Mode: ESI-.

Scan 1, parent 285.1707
m/z 59.014 intensité 100 <C2H3O2->
m/z 87.009 intensité 55 <C3H3O3- loss of C12H22O2>
m/z 285.173 intensité 52 <precursor>
m/z 121.029 intensité 46 <C7H5O2- loss of C8H20O3>
m/z 164.079 intensité 39
m/z 57.035 intensité 37 <C3H5O->
Assignment: The ion is C15H25O5-. A better scan would help confirm this. (p = 0.97) The spectrum may be mixed. Elutes at 102 s. CE 30.

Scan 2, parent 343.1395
m/z 59.014 intensité 100 <C2H3O2->
m/z 87.009 intensité 26 <C3H3O3->
m/z 188.111 intensité 23
m/z 124.932 intensité 21
m/z 138.911 intensité 20
m/z 88.020 intensité 17
Assignment: Tentative composition C16H23O8-. (p = 0.65) The spectrum may be mixed. Elutes at 106 s. CE 30.

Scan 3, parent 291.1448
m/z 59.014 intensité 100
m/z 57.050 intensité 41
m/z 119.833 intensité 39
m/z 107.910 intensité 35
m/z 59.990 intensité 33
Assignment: Tentative composition C13H23O7-. A better scan would help confirm this. Much of the strong signal is not assigned to this ion. The spectrum may be mixed. Elutes at 106 s. CE 30.

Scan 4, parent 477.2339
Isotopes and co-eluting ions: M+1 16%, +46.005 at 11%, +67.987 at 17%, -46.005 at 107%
m/z 59.014 intensité 100 <C2H3O2->
m/z 97.066 intensité 61 <C6H9O->
m/z 61.989 intensité 41
m/z 145.050 intensité 32 <C6H9O4->
m/z 390.117 intensité 31
m/z 303.347 intensité 29
Assignment: The ion is C22H37O11-. A better scan would help confirm this. (p = 0.91). Elutes at 103 s. CE 30.

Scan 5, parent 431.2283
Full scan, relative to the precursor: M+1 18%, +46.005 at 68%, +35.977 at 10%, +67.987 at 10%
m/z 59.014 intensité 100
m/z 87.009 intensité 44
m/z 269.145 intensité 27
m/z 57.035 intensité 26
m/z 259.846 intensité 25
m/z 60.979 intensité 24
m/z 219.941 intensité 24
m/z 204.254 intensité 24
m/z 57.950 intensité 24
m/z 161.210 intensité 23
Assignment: Tentative composition C21H35O9-. Much of the strong signal is not assigned to this ion. Elutes at 105 s. CE 30.

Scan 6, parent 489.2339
m/z 59.014 intensité 100 <C2H3O2->
m/z 87.009 intensité 65 <C3H3O3->
m/z 113.061 intensité 51 <C6H9O2->
m/z 151.930 intensité 41
m/z 80.965 intensité 38
m/z 97.117 intensité 38
Assignment: Tentative composition C23H37O11-. Another ion of the same compound would help confirm this. (p = 0.79) The spectrum may be mixed. Elutes at 106 s. CE 30.

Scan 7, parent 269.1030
m/z 113.025 intensité 100 <C5H5O3- loss of C8H12O3>
m/z 111.008 intensité 89 <C5H3O3- loss of C8H14O3>
m/z 93.870 intensité 85
m/z 189.213 intensité 81
Assignment: Tentative composition C13H17O6-. (p = 0.58) The spectrum may be mixed. Elutes at 104 s. CE 30.

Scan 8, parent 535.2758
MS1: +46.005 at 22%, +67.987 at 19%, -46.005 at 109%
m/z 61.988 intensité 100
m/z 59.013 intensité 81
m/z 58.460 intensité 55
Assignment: Tentative composition C25H43O12-. Another ion of the same compound would help confirm this. Much of the strong signal is not assigned to this ion. Elutes at 104 s. CE 30.

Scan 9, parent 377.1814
m/z 59.014 intensité 100 <C2H3O2->
m/z 90.266 intensité 41
m/z 102.515 intensité 30
Assignment: Tentative composition C17H29O9-. A better scan would help confirm this. (p = 0.88) The spectrum may be mixed. Elutes at 107 s. CE 30.

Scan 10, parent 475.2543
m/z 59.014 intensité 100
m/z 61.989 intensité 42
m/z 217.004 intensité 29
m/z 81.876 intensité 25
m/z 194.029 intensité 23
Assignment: Tentative composition C23H39O10-. A better scan would help confirm this. The spectrum may be mixed. Elutes at 104 s. CE 30.

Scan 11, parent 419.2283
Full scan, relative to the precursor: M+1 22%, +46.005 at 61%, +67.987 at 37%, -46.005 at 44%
m/z 59.014 intensité 100 <C2H3O2->
m/z 97.066 intensité 30 <C6H9O->
m/z 61.988 intensité 29
m/z 113.062 intensité 27 <C6H9O2->
m/z 161.104 intensité 25
Assignment: The ion is C20H35O9-. A better scan would help confirm this. (p = 0.92). Elutes at 106 s. CE 30.

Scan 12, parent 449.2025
m/z 59.014 intensité 100 <C2H3O2->
m/z 343.752 intensité 54
m/z 87.009 intensité 49 <C3H3O3->
m/z 205.866 intensité 46
m/z 217.099 intensité 45
Assignment: Tentative composition C20H33O11-. A better scan would help confirm this. (p = 0.89) The spectrum may be mixed. Elutes at 104 s. CE 30.

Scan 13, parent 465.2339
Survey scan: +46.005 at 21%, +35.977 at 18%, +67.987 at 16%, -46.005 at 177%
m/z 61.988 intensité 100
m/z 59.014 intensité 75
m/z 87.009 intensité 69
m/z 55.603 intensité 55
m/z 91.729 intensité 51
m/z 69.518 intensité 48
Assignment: The ion is C21H37O11-. Another ion of the same compound would help confirm this. Much of the strong signal is not assigned to this ion. Elutes at 104 s. CE 30.

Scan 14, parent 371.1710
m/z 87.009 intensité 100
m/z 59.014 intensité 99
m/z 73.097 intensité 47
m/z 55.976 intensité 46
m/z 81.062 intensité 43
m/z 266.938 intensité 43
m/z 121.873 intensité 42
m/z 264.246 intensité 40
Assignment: The ion is C18H27O8-. A better scan would help confirm this. Much of the strong signal is not assigned to this ion. The spectrum may be mixed. Elutes at 107 s. CE 30.

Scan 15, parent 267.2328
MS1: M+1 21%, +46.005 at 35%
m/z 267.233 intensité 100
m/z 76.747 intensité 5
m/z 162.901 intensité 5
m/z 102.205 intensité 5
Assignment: Tentative composition C17H31O2-. A better scan would help confirm this. Elutes at 106 s. CE 30.

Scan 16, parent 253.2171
m/z 253.216 intensité 100 <precursor>
m/z 209.154 intensité 46 <C13H21O2- loss of C3H8>
m/z 171.139 intensité 40 <C10H19O2- loss of C6H10>
m/z 171.103 intensité 11
m/z 88.068 intensité 8
Assignment: Likely formula C16H30O2 ([M-H]-, ion C16H29O2-). (p = 0.73) The spectrum may be mixed. Elutes at 103 s. CE 30.

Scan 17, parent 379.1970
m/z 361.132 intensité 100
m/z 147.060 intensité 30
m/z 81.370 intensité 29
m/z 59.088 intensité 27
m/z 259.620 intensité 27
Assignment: Tentative composition C17H31O9-. A better scan would help confirm this. Much of the strong signal is not assigned to this ion. The spectrum may be mixed. Elutes at 101 s. CE 30.

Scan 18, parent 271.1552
m/z 59.014 intensité 100 <C2H3O2->
m/z 183.102 intensité 76 <C10H15O3- loss of C4H8O2>
m/z 87.009 intensité 74 <C3H3O3- loss of C11H20O2>
m/z 143.995 intensité 72
m/z 248.867 intensité 51
Assignment: The ion is C14H23O5-. A better scan would help confirm this. (p = 0.95) The spectrum may be mixed. Elutes at 102 s. CE 30.

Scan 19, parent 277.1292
m/z 59.014 intensité 100 <C2H3O2->
m/z 217.108 intensité 82 <C10H17O5- loss of C2H4O2>
m/z 75.603 intensité 47
m/z 275.341 intensité 45
m/z 269.363 intensité 44
Assignment: The ion is C12H21O7-. (p = 0.90) The spectrum may be mixed. Elutes at 107 s. CE 30.

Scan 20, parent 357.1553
m/z 59.014 intensité 100 <C2H3O2->
m/z 87.009 intensité 58 <C3H3O3->
m/z 143.072 intensité 43 <C7H11O3->
m/z 70.558 intensité 30
m/z 51.275 intensité 26
m/z 72.743 intensité 25
m/z 61.658 intensité 25
m/z 88.833 intensité 24
Assignment: The ion is C17H25O8-. (p = 0.96) The spectrum may be mixed. Elutes at 106 s. CE 30.

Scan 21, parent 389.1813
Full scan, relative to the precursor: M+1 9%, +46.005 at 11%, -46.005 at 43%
m/z 59.014 intensité 100 <C2H3O2->
m/z 87.009 intensité 21 <C3H3O3->
m/z 157.270 intensité 11
m/z 176.922 intensité 10
m/z 130.437 intensité 10
Assignment: Tentative composition C18H29O9-. (p = 0.87). Elutes at 105 s. CE 30.

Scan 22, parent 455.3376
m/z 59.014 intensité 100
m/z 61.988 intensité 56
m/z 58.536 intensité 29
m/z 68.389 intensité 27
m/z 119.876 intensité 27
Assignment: Tentative composition C26H47O6-. A better scan would help confirm this. Much of the strong signal is not assigned to this ion. The spectrum may be mixed. Elutes at 102 s. CE 30.

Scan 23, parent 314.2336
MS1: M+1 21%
m/z 59.014 intensité 100 <C2H3O2->
m/z 91.022 intensité 9
m/z 56.966 intensité 5
m/z 56.584 intensité 4
m/z 69.874 intensité 4
m/z 76.299 intensité 3
m/z 55.110 intensité 3
m/z 84.329 intensité 3
Assignment: Tentative composition C17H32NO4-. (p = 0.72). Elutes at 102 s. CE 30.

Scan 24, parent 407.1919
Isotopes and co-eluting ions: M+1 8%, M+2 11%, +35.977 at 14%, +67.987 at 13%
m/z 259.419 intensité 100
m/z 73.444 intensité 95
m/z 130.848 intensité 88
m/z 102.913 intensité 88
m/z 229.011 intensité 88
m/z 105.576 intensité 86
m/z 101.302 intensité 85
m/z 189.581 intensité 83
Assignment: Tentative composition C18H31O10-. A better scan would help confirm this. Much of the strong signal is not assigned to this ion. Elutes at 103 s. CE 30.

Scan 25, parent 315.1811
m/z 59.014 intensité 100 <C2H3O2->
m/z 297.243 intensité 10
m/z 87.009 intensité 10 <C3H3O3->
m/z 315.186 intensité 10
m/z 193.846 intensité 8
m/z 255.233 intensité 7
m/z 245.906 intensité 7
Assignment: Tentative composition C16H27O6-. (p = 0.65) The spectrum may be mixed. Elutes at 107 s. CE 30.

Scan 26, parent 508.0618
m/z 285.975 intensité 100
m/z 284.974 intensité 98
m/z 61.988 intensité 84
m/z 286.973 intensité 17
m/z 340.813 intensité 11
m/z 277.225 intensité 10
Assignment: Likely inorganic or metal-containing ion. (p = 0.80) The spectrum may be mixed. Elutes at 105 s. CE 30.

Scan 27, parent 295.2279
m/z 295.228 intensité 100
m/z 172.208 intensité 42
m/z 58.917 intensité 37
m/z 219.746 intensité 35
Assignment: The ion is C18H31O3-. A better scan would help confirm this. The spectrum may be mixed. Elutes at 107 s. CE 30.

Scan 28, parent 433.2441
m/z 59.014 intensité 100 <C2H3O2->
m/z 284.975 intensité 71
m/z 87.009 intensité 27 <C3H3O3->
m/z 194.088 intensité 25
m/z 250.192 intensité 21
Assignment: Tentative composition C21H37O9-. Another ion of the same compound would help confirm this. (p = 0.79) The spectrum may be mixed. Elutes at 104 s. CE 30.

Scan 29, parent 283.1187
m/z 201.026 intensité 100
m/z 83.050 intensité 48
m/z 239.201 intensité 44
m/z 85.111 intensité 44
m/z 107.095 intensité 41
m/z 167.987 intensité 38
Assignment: Tentative composition C14H19O6-. A better scan would help confirm this. The spectrum may be mixed. Elutes at 102 s. CE 30.

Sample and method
Source: Caenorhabditis elegans
Acquired on: Thermo Orbitrap ID-X Tribrid
Study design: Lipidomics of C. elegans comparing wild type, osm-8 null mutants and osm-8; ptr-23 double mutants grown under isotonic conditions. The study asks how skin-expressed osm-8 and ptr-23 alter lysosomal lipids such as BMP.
Genotype: osm-8(dr170) mutant
Material: whole worms (day 1 adults)
Method: negative mode lipidomics, C18
Medium: NGM plates with OP50, 51 mM NaCl
Time: day 1 adult
Title: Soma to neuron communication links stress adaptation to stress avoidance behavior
